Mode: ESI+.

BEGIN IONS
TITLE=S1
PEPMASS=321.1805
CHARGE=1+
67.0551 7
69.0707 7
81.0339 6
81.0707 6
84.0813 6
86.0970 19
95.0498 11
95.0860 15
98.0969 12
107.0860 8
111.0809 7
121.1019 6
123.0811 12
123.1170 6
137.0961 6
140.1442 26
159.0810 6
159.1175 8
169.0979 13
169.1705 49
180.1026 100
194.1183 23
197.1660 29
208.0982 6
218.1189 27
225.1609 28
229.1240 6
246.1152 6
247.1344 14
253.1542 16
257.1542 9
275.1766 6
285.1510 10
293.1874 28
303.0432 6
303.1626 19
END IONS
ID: Ion C17H25N2O4+, likely [M+H]+ of C17H24N2O4; structure open. RT 11.5 min.
Peak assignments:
- m/z 67.0551 C5H7+
- m/z 69.0707 C5H9+
- m/z 81.0339 C5H5O+
- m/z 81.0707 C6H9+
- m/z 84.0813 C5H10N+
- m/z 86.0970 C5H12N+
- m/z 95.0498 C6H7O+
- m/z 95.0860 C7H11+
- m/z 98.0969 C6H12N+
- m/z 107.0860 C8H11+
- m/z 111.0809 C7H11O+
- m/z 121.1019 C9H13+
- m/z 123.0811 C8H11O+
- m/z 123.1170 C9H15+
- m/z 137.0961 C9H13O+
- m/z 140.1442 C9H18N+
- m/z 159.0810 C11H11O+
- m/z 159.1175 C12H15+
- m/z 169.0979 C8H13N2O2+
- m/z 169.1705 C10H21N2+
- m/z 180.1026 C10H14NO2+
- m/z 194.1183 C11H16NO2+
- m/z 197.1660 C11H21N2O+
- m/z 208.0982 C11H14NO3+
- m/z 218.1189 C13H16NO2+
- m/z 225.1609 C12H21N2O2+
- m/z 229.1240 C15H17O2+
- m/z 247.1344 C15H19O3+
- m/z 275.1766 C16H23N2O2+
- m/z 293.1874 C16H25N2O3+

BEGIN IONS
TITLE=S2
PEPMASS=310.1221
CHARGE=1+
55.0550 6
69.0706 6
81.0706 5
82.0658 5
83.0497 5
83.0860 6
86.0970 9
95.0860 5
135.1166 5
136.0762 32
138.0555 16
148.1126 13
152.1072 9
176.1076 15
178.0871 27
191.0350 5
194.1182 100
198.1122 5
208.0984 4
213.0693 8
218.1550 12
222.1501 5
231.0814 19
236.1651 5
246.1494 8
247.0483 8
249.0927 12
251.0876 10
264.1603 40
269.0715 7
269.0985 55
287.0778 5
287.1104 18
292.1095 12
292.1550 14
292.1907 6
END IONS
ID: Fragments with one fitting formula: 148.1126 C10H14N+, 138.0555 C7H8NO2+, 136.0762 C8H10NO+, 86.0970 C5H12N+, 83.0860 C6H11+, 81.0706 C6H9+, 69.0706 C5H9+, 55.0550 C4H7+. Commonly read as 136.0762 (tyrosine immonium), though other structures fit. RT 11.5 min.

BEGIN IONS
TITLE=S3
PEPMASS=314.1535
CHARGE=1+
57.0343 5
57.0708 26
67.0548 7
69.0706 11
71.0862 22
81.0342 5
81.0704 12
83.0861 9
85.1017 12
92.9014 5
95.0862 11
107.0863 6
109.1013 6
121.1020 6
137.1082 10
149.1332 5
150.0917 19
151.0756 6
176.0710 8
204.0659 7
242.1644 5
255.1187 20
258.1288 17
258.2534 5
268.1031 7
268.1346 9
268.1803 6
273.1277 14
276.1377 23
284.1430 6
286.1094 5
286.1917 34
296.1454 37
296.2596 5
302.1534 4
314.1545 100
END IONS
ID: Neutral losses: H2O to 296.1454. Fragments with one fitting formula: 150.0917 C9H12NO+, 149.1332 C11H17+, 137.1082 C8H13N2+, 121.1020 C9H13+, 109.1013 C8H13+, 107.0863 C8H11+, 95.0862 C7H11+, 85.1017 C6H13+, 83.0861 C6H11+, 81.0704 C6H9+, 81.0342 C5H5O+, 71.0862 C5H11+, 69.0706 C5H9+, 67.0548 C5H7+, 57.0343 C3H5O+. RT 11.5 min.

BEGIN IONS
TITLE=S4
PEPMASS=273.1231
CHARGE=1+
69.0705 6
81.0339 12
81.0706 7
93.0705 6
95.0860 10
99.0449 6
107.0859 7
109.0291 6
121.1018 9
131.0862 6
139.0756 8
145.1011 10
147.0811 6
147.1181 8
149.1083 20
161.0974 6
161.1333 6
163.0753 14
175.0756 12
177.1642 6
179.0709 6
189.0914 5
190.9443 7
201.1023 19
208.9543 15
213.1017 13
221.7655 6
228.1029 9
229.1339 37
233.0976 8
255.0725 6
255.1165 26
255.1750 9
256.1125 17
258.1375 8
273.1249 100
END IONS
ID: Tentative composition C15H17N2O3+. RT 11.5 min.
Peak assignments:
- m/z 69.0705 C5H9+
- m/z 81.0339 C5H5O+
- m/z 81.0706 C6H9+
- m/z 93.0705 C7H9+
- m/z 95.0860 C7H11+
- m/z 99.0449 C5H7O2+
- m/z 107.0859 C8H11+
- m/z 109.0291 C6H5O2+
- m/z 121.1018 C9H13+
- m/z 131.0862 C10H11+
- m/z 139.0756 C8H11O2+
- m/z 145.1011 C11H13+
- m/z 147.0811 C10H11O+
- m/z 147.1181 C11H15+
- m/z 149.1083 C9H13N2+
- m/z 161.0974 C11H13O+
- m/z 161.1333 C12H17+
- m/z 163.0753 C10H11O2+
- m/z 175.0756 C11H11O2+
- m/z 179.0709 C10H11O3+
- m/z 189.0914 C12H13O2+
- m/z 201.1023 C12H13N2O+
- m/z 228.1029 C14H14NO2+
- m/z 229.1339 C14H17N2O+
- m/z 273.1249 precursor

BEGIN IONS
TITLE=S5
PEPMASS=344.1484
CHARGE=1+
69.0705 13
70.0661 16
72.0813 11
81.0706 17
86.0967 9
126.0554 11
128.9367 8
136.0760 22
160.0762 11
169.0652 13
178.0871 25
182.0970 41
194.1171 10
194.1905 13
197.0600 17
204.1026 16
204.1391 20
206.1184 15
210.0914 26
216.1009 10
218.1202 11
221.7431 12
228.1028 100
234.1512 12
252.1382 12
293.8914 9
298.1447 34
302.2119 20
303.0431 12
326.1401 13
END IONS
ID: Tentative composition C19H22NO5+. This scan alone may not settle the call. RT 11.5 min.
Peak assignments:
- m/z 69.0705 C5H9+
- m/z 70.0661 C4H8N+
- m/z 72.0813 C4H10N+
- m/z 81.0706 C6H9+
- m/z 86.0967 C5H12N+
- m/z 126.0554 C6H8NO2+
- m/z 136.0760 C8H10NO+
- m/z 160.0762 C10H10NO+
- m/z 169.0652 C12H9O+
- m/z 178.0871 C10H12NO2+
- m/z 182.0970 C13H12N+
- m/z 197.0600 C13H9O2+
- m/z 204.1026 C12H14NO2+
- m/z 204.1391 C13H18NO+
- m/z 206.1184 C12H16NO2+
- m/z 210.0914 C14H12NO+
- m/z 228.1028 C14H14NO2+
- m/z 298.1447 C18H20NO3+
- m/z 326.1401 C19H20NO4+

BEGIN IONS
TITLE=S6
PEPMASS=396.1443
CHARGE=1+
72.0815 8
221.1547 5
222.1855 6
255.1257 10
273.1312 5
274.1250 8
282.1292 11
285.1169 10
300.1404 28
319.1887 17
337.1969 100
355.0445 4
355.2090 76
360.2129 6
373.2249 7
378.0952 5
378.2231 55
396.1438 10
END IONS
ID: Neutral losses: C2H8NO4P to 255.1257. Fragments with one fitting formula: 72.0815 C4H10N+. RT 11.5 min.

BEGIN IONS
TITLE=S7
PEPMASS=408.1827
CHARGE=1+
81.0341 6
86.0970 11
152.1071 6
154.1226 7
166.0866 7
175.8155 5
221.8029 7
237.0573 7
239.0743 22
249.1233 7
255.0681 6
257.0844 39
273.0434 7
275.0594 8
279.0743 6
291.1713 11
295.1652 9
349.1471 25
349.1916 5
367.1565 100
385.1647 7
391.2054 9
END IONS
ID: Fragments with one fitting formula: 86.0970 C5H12N+, 81.0341 C5H5O+. RT 11.5 min.

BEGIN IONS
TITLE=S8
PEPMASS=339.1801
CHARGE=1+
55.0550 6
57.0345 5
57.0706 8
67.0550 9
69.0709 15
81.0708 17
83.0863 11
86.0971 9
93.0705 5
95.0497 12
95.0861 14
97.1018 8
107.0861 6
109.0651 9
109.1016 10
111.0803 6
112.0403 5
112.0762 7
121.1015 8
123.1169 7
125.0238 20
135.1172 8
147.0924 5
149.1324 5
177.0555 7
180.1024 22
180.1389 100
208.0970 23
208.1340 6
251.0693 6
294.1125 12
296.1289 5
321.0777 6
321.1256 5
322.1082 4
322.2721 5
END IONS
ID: Tentative composition C18H27O6+. The call may need more than this one scan. RT 11.5 min.

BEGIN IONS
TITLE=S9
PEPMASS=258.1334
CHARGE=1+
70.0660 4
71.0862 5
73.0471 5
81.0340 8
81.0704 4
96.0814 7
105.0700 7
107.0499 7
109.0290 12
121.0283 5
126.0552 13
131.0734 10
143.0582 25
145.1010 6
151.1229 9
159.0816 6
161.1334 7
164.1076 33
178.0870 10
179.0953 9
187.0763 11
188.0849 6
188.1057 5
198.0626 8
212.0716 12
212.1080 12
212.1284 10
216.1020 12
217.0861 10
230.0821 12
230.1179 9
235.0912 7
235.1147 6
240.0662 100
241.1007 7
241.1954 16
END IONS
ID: Tentative composition C12H20NO5+. Another ion of the same compound would help confirm this. RT 11.5 min.

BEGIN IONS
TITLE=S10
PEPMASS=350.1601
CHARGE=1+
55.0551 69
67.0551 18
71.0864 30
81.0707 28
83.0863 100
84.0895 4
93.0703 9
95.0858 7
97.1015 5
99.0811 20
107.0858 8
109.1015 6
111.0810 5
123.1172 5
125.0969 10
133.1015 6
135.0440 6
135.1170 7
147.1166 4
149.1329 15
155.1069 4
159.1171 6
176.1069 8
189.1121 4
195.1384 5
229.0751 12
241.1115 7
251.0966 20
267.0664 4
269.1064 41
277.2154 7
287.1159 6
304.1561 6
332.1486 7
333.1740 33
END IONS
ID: Ion C18H24NO6+, likely [M+H]+ of C18H23NO6; structure open. RT 11.5 min.
Peak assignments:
- m/z 55.0551 C4H7+
- m/z 67.0551 C5H7+
- m/z 71.0864 C5H11+
- m/z 81.0707 C6H9+
- m/z 83.0863 C6H11+
- m/z 93.0703 C7H9+
- m/z 95.0858 C7H11+
- m/z 97.1015 C7H13+
- m/z 99.0811 C6H11O+
- m/z 107.0858 C8H11+
- m/z 109.1015 C8H13+
- m/z 111.0810 C7H11O+
- m/z 123.1172 C9H15+
- m/z 125.0969 C8H13O+
- m/z 133.1015 C10H13+
- m/z 135.0440 C8H7O2+
- m/z 135.1170 C10H15+
- m/z 147.1166 C11H15+
- m/z 149.1329 C11H17+
- m/z 155.1069 C9H15O2+
- m/z 159.1171 C12H15+
- m/z 176.1069 C11H14NO+
- m/z 189.1121 C9H17O4+
- m/z 195.1384 C12H19O2+
- m/z 229.0751 C13H11NO3+•
- m/z 269.1064 C16H15NO3+•
- m/z 304.1561 C17H22NO4+

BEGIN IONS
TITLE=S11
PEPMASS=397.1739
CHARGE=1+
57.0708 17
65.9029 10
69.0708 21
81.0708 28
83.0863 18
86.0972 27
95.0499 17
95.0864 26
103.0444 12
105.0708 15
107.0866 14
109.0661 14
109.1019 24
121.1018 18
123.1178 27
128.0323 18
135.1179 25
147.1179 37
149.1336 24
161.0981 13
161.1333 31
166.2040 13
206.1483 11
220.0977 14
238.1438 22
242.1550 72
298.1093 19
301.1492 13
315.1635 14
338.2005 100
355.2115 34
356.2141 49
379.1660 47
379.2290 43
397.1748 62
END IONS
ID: Tentative composition C20H26N2NaO5+. Another ion of the same compound would help confirm this. RT 11.5 min.
Peak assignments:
- m/z 57.0708 C4H9+
- m/z 69.0708 C5H9+
- m/z 81.0708 C6H9+
- m/z 83.0863 C6H11+
- m/z 86.0972 C5H12N+
- m/z 95.0499 C6H7O+
- m/z 95.0864 C7H11+
- m/z 105.0708 C8H9+
- m/z 107.0866 C8H11+
- m/z 109.0661 C7H9O+
- m/z 109.1019 C8H13+
- m/z 121.1018 C9H13+
- m/z 123.1178 C9H15+
- m/z 128.0323 C3H7NNaO3+
- m/z 135.1179 C10H15+
- m/z 147.1179 C11H15+
- m/z 149.1336 C11H17+
- m/z 161.1333 C12H17+
- m/z 220.0977 C12H14NO3+
- m/z 242.1550 C16H20NO+
- m/z 298.1093 C17H16NO4+
- m/z 379.1660 C20H24N2NaO4+
- m/z 397.1748 precursor

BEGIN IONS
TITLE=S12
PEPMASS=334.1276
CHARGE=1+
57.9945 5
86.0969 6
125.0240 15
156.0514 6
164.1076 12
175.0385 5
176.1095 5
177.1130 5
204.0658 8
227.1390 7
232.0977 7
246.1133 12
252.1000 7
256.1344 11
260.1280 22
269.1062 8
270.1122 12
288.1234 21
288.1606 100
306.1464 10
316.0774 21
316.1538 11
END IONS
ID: Neutral losses: CH2O2 to 288.1234, CH2O2 + H2O to 270.1122, C2H2O3 to 260.1280. Fragments with one fitting formula: 164.1076 C10H14NO+, 125.0240 C6H5O3+, 86.0969 C5H12N+. RT 11.5 min.

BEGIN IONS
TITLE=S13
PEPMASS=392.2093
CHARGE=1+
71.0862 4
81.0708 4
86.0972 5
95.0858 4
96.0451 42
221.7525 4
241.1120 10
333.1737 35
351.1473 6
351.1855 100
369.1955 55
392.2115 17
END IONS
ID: Fragments with one fitting formula: 96.0451 C5H6NO+, 86.0972 C5H12N+. RT 11.5 min.

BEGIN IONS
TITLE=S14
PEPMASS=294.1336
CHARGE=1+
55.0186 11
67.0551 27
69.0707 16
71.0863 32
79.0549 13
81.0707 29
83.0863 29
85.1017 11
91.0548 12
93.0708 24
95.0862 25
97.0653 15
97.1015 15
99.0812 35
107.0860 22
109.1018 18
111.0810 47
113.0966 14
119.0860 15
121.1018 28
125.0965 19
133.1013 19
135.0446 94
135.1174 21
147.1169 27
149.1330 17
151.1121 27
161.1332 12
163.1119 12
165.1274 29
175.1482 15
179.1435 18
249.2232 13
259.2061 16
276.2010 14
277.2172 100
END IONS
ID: Composition C15H20NO5+; not identified further. RT 11.5 min.
Peak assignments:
- m/z 55.0186 C3H3O+
- m/z 67.0551 C5H7+
- m/z 69.0707 C5H9+
- m/z 71.0863 C5H11+
- m/z 79.0549 C6H7+
- m/z 81.0707 C6H9+
- m/z 83.0863 C6H11+
- m/z 85.1017 C6H13+
- m/z 91.0548 C7H7+
- m/z 93.0708 C7H9+
- m/z 95.0862 C7H11+
- m/z 97.0653 C6H9O+
- m/z 97.1015 C7H13+
- m/z 99.0812 C6H11O+
- m/z 107.0860 C8H11+
- m/z 109.1018 C8H13+
- m/z 111.0810 C7H11O+
- m/z 113.0966 C7H13O+
- m/z 119.0860 C9H11+
- m/z 121.1018 C9H13+
- m/z 125.0965 C8H13O+
- m/z 133.1013 C10H13+
- m/z 135.0446 C8H7O2+
- m/z 135.1174 C10H15+
- m/z 147.1169 C11H15+
- m/z 149.1330 C11H17+
- m/z 151.1121 C10H15O+
- m/z 161.1332 C12H17+
- m/z 163.1119 C11H15O+
- m/z 165.1274 C11H17O+
- m/z 175.1482 C13H19+
- m/z 179.1435 C12H19O+

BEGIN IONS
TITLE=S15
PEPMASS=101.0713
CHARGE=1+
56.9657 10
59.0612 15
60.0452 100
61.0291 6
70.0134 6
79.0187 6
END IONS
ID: Tentative composition C4H9N2O+. RT 11.5 min.
Peak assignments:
- m/z 59.0612 C2H7N2+
- m/z 60.0452 C2H6NO+

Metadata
Source given for the study: cereal vinegar sediment (food)
Acquired on: Q Exactive HF-X
Study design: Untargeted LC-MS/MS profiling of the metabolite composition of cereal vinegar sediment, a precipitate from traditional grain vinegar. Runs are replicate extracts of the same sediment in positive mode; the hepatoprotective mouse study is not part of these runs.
Method: positive mode, HSS T3, Q Exactive HF-X
Extract: 80% methanol
Material: cereal vinegar sediment
Dataset: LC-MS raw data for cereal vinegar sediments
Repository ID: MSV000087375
